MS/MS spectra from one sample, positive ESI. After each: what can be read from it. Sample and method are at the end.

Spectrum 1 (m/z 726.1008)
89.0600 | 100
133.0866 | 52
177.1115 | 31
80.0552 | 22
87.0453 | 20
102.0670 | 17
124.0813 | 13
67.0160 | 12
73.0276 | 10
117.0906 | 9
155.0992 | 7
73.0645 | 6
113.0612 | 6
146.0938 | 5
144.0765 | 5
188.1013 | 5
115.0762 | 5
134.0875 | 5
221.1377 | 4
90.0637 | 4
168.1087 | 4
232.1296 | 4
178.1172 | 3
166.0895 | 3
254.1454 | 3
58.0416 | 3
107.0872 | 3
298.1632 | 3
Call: No confident match or formula. RT 783 s.

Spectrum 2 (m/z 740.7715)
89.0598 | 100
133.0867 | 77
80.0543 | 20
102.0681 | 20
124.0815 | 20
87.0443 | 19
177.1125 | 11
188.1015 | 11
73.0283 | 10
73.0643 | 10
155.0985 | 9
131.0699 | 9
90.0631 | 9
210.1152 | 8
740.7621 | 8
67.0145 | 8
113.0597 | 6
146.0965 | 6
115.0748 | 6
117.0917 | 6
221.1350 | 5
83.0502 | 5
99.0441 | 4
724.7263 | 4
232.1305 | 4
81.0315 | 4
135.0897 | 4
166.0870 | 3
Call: No annotation. RT 785 s.

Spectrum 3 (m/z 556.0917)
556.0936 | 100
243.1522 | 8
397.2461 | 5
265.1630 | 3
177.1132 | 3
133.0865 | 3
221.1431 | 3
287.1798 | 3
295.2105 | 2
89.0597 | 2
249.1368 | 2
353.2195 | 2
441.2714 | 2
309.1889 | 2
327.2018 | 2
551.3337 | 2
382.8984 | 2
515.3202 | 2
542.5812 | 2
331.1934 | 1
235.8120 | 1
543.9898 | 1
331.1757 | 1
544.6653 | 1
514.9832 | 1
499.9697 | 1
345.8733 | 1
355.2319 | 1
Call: Unassigned. RT 789 s.

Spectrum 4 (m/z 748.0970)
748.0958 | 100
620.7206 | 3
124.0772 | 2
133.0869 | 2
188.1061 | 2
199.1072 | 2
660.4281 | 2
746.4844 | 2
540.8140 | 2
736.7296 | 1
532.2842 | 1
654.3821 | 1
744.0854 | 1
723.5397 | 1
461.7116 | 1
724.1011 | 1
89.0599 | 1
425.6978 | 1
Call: Unassigned. RT 790 s.

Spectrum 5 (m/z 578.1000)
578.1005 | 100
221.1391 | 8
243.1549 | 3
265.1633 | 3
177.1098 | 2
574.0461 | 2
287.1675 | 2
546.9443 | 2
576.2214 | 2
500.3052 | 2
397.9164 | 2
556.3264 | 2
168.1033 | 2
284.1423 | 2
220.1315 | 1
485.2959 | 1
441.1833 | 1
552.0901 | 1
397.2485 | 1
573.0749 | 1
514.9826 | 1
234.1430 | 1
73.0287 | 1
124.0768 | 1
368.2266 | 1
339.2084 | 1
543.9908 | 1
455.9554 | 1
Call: Unknown. RT 791 s.

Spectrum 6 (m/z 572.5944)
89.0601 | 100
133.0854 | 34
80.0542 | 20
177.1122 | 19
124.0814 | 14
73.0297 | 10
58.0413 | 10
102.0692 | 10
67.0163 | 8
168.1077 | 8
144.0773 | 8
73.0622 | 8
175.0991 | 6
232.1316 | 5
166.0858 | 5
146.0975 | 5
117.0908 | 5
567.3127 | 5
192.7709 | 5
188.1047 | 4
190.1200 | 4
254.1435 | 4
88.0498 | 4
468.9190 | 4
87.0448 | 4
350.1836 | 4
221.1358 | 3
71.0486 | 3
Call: Unassigned. RT 791 s.

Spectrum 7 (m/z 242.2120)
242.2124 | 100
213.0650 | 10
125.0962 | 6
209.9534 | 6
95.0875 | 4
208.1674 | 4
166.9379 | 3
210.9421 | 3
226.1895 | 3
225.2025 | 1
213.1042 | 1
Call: Tentative composition C14H28NO2+. RT 802 s.

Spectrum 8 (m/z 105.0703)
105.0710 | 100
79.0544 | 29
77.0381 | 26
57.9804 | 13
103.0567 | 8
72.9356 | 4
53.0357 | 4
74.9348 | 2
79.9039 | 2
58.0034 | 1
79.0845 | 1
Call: Ion formula C8H9+; adduct and structure open. A better scan would help confirm this. RT 803 s.
Assigned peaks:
  77.0381 C6H5+ (loss of C2H4)
  79.0544 C6H7+ (loss of C2H2)
  105.0710 precursor

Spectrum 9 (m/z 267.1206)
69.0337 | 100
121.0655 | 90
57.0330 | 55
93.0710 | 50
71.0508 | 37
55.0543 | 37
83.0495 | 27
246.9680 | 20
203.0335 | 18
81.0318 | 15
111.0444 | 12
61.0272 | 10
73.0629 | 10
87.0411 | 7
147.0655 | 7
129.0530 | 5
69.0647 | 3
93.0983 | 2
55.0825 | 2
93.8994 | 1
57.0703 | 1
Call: No confident match or formula. RT 803 s.

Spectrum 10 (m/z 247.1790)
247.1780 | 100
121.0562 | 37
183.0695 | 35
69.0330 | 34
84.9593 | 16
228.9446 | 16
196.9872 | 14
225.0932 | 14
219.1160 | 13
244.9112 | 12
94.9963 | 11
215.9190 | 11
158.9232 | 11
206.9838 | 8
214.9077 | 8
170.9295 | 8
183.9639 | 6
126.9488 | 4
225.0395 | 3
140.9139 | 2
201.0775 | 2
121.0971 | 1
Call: Ion formula C13H24N2NaO+; adduct and structure open. This ion alone may not settle the call. Some main peaks are unassigned, so the spectrum may be mixed. RT 809 s.

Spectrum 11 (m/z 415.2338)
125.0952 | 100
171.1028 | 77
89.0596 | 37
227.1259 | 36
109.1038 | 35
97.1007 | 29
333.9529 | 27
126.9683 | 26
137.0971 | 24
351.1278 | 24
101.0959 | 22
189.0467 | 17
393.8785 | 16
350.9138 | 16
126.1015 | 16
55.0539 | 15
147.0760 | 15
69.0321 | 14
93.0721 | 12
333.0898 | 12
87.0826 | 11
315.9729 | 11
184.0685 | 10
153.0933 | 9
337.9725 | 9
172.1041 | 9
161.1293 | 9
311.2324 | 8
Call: No annotation. RT 812 s.

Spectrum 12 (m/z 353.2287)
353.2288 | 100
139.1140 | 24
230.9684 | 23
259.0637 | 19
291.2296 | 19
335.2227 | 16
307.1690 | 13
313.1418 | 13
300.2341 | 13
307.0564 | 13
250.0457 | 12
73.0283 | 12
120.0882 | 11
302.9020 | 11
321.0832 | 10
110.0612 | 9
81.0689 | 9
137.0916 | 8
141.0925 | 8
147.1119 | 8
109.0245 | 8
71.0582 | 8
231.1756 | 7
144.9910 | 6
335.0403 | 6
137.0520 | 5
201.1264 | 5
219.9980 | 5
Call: Unknown. RT 822 s.

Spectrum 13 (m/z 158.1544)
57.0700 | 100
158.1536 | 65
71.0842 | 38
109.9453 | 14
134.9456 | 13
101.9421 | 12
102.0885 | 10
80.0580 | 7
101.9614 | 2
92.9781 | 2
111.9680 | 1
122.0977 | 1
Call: Ion formula C9H20NO+; adduct and structure open. A better scan would help confirm this. RT 831 s.
Assigned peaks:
  57.0700 C4H9+
  158.1536 precursor

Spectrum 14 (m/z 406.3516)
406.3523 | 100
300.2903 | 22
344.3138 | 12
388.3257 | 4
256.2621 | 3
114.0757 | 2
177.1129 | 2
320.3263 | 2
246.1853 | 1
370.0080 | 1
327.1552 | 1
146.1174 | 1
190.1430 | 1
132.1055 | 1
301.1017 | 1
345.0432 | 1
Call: C22H48NO5+; most likely C22H47NO5 as [M+H]+. No structure assigned. A better scan would help confirm this. RT 833 s.
Assigned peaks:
  256.2621 C16H34NO+
  300.2903 C18H38NO2+
  406.3523 precursor
Chance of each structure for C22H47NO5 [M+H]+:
  CCCCCCCCCCCCN(CCOCCO)CCOCCOCCO, p=0.35
  not listed, p=0.65

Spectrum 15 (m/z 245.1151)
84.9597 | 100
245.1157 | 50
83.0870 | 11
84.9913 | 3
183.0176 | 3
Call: Tentative composition C13H18NaO3+. Some main peaks are unassigned, so the spectrum may be mixed. RT 853 s.

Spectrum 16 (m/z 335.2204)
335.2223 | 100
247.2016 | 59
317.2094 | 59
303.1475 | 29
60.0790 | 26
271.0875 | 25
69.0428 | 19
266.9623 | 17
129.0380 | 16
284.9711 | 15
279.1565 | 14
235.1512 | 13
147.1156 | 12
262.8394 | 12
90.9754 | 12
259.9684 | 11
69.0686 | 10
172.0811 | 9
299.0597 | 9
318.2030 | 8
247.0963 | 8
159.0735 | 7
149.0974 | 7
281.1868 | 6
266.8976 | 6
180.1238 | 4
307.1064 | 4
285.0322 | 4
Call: Neutral losses: H2O to 317.2094, 3 H2O to 281.1868, C4H8 to 279.1565. RT 855 s.

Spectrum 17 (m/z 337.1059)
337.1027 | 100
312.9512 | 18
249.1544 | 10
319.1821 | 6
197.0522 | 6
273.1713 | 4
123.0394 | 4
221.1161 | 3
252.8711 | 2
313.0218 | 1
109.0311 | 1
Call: Tentative composition C18H18NaO5+. This ion alone may not settle the call. RT 856 s.

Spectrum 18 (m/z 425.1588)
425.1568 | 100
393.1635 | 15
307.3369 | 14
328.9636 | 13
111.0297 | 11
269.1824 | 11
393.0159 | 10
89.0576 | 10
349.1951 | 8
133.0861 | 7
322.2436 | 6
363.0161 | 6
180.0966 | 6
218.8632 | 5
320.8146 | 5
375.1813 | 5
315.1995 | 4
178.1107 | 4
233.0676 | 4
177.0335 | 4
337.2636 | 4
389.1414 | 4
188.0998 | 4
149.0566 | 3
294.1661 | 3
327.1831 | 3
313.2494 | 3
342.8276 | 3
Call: Tentative composition C22H26NaO7+. RT 858 s.

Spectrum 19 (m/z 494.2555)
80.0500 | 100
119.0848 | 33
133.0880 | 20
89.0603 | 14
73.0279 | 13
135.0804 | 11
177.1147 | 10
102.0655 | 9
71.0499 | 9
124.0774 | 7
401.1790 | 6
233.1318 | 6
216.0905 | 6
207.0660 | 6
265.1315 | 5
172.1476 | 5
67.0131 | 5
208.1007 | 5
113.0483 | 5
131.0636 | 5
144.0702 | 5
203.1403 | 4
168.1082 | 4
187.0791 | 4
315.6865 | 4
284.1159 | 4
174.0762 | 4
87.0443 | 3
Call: Unassigned. RT 867 s.

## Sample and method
Source: Mus musculus
Acquired on: 6545 Q-TOF LC/MS
Health: ARDS model
Treatment: LPS ARDS plus IL10 engineered EVs
Extract: chloroform-methanol-water (1:3:1)
Material: bronchoalveolar lavage fluid
Latitude and longitude as deposited: 40.00 N, 83.02 W
Title: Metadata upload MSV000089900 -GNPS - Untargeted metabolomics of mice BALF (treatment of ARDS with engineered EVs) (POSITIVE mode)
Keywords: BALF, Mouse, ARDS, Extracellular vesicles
